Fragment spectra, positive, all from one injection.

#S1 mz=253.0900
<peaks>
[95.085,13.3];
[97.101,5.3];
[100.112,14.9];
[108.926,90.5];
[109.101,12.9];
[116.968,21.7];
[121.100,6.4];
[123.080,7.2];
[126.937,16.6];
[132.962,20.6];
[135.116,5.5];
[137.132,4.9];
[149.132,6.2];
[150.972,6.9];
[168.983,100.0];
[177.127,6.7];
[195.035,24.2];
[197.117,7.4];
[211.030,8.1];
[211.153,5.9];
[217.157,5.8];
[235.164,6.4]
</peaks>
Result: Small ions: 121.100 C9H13+, 109.101 C8H13+, 95.085 C7H11+. Retention 32.6 min.

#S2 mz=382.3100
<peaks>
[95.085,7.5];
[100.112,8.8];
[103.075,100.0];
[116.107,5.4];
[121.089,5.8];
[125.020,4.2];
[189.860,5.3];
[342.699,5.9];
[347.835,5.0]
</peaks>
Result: Small ions: 103.075 C5H11O2+, 100.112 C6H14N+, 95.085 C7H11+. Retention 32.7 min.

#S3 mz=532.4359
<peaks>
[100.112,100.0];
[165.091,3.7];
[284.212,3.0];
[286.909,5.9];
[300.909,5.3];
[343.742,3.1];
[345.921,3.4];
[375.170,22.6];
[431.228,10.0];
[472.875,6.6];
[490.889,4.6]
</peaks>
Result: Small ions: 100.112 C6H14N+. Candidate ion formulas, none certain: C30H62NO4S+, score 0.11. Retention 34.9 min.

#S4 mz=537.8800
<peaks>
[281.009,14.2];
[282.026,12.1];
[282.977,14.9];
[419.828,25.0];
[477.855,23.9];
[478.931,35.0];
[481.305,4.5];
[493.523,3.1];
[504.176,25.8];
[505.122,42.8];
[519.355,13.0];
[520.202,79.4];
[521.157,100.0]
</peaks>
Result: Reads as inorganic or metal-containing ion. This scan alone may not settle the call. Retention 34.0 min.

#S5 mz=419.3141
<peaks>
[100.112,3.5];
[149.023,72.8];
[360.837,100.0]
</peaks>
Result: Ion C26H43O4+, likely [M+H]+ of C26H42O4; structure open. Some main peaks are unassigned, so the spectrum may be mixed. Retention 35.2 min.

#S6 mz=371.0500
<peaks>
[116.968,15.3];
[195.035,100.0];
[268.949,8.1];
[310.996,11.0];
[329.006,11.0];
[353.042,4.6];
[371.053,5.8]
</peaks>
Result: Reads as metal adduct ion. This scan alone may not settle the call. Retention 31.0 min.

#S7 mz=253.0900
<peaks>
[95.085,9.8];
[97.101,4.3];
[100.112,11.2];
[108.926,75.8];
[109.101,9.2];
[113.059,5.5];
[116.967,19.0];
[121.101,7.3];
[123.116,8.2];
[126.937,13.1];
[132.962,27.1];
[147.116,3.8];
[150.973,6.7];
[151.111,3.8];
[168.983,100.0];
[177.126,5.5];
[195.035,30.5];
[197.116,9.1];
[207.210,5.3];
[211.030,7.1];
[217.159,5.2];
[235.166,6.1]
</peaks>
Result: Small ions: 123.116 C9H15+, 109.101 C8H13+, 95.085 C7H11+. Retention 31.2 min.

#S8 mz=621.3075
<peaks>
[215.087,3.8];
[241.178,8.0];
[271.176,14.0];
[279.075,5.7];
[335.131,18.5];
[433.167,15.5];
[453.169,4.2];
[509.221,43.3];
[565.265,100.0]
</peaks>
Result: The ion is C33H51O7P2+. This scan alone may not settle the call. Retention 31.3 min.

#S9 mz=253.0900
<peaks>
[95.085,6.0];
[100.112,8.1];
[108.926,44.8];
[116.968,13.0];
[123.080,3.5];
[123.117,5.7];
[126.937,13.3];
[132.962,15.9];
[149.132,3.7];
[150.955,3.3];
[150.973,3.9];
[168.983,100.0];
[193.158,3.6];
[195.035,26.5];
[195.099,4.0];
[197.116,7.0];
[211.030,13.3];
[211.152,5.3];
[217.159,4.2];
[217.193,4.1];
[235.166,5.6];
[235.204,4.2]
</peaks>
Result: Small ions: 123.117 C9H15+, 95.085 C7H11+. Retention 35.4 min.

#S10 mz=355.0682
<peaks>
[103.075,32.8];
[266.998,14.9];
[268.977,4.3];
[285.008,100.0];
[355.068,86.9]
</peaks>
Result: Reads as siloxane background ion. Retention 32.4 min.

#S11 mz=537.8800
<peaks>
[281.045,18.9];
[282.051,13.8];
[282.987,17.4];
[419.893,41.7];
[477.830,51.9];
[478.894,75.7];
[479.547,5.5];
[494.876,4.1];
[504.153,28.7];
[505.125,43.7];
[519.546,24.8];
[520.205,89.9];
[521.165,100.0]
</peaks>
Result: Reads as inorganic or metal-containing ion. This scan alone may not settle the call. Retention 35.3 min.

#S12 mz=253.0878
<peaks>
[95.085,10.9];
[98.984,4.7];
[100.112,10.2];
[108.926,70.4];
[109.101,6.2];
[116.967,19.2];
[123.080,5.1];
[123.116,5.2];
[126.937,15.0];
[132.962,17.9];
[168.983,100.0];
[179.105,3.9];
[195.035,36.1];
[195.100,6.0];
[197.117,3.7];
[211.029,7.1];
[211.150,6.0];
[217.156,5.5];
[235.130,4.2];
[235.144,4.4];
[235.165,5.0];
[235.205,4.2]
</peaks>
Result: Small ions: 123.116 C9H15+, 109.101 C8H13+, 95.085 C7H11+. Retention 33.6 min.

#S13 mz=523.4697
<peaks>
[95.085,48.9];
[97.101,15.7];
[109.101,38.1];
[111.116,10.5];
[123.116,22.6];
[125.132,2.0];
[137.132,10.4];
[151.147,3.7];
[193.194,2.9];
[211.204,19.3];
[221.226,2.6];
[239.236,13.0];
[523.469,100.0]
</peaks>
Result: Fragments: 109.101 C8H13+, 95.085 C7H11+. Tentative composition C33H63O4+. Retention 35.3 min.

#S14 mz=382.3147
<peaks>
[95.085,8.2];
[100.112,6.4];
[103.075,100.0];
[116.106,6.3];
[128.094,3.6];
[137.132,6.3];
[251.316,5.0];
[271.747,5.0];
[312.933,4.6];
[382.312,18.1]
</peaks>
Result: Small ions: 103.075 C5H11O2+, 100.112 C6H14N+, 95.085 C7H11+. Retention 34.4 min.

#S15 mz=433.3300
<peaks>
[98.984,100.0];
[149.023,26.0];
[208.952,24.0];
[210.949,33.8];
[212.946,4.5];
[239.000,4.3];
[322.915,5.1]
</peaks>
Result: Tentative composition C27H45O4+. This scan alone may not settle the call. Some main peaks are unassigned, so the spectrum may be mixed. Retention 33.5 min.

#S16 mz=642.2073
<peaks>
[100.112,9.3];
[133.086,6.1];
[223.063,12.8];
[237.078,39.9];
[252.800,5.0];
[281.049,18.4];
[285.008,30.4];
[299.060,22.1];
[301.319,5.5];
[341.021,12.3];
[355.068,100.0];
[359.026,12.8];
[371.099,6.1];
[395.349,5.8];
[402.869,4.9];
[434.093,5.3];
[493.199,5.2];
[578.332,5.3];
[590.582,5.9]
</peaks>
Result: Small ions: 133.086 C6H13O3+, 100.112 C6H14N+. Retention 35.8 min.

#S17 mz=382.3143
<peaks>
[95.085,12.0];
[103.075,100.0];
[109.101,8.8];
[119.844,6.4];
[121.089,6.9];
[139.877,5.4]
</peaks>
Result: Small ions: 109.101 C8H13+, 103.075 C5H11O2+, 95.085 C7H11+. Retention 35.5 min.

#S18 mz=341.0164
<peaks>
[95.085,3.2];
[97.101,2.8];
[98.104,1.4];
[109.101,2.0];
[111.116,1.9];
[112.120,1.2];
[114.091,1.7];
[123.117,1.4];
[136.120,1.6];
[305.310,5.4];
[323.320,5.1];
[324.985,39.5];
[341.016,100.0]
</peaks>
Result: Small ions: 109.101 C8H13+, 97.101 C7H13+, 95.085 C7H11+. Candidate ion formulas, none certain: C10H15O9P2+, score 0.20. Retention 32.3 min.

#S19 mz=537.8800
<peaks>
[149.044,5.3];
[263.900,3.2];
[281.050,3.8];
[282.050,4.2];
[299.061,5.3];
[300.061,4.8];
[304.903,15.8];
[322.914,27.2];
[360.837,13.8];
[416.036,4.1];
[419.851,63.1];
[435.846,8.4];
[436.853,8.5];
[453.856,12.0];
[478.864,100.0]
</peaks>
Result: Reads as inorganic or metal-containing ion. Retention 33.0 min.

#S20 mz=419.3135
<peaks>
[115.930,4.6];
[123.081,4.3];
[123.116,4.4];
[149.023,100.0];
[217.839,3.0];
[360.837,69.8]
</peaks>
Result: Fragment formulas: 149.023 C8H5O3+, 123.116 C9H15+, 123.081 C8H11O+. Ion C26H43O4+, likely [M+H]+ of C26H42O4; structure open. Retention 31.0 min.
Candidates for C26H42O4 [M+H]+, with the chance of each: Diisononyl phthalate, CC(C)CCCCCCOC(=O)c1ccccc1C(=O)OCCCCCCC(C)C (30%); Octyl decyl phthalate, CCCCCCCCCCOC(=O)c1ccccc1C(=O)OCCCCCCCC (4%); something else (66%)

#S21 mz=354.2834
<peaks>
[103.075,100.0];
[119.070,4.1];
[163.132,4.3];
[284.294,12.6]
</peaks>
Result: Tentative composition C17H40NO6+. Class: Organooxygen compounds. Retention 35.3 min.
Candidates for C17H36O6 [M+NH4]+, with the chance of each: CCCCOCCOCCOCOCCOCCOCCCC (50%); something else (50%)

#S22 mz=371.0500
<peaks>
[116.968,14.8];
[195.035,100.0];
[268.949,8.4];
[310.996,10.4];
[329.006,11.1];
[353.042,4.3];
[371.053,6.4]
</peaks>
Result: Candidate ion formulas, none certain: C15H16FN2O4S2+, score 0.36. Retention 34.9 min.

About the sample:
Source: Mus musculus
Acquired on: LTQ Orbitrap Velos
Study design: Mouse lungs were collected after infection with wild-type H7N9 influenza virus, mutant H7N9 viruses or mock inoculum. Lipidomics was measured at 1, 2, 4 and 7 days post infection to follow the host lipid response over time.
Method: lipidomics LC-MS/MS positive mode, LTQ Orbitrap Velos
Time: 1 days
Material: lung
Dataset: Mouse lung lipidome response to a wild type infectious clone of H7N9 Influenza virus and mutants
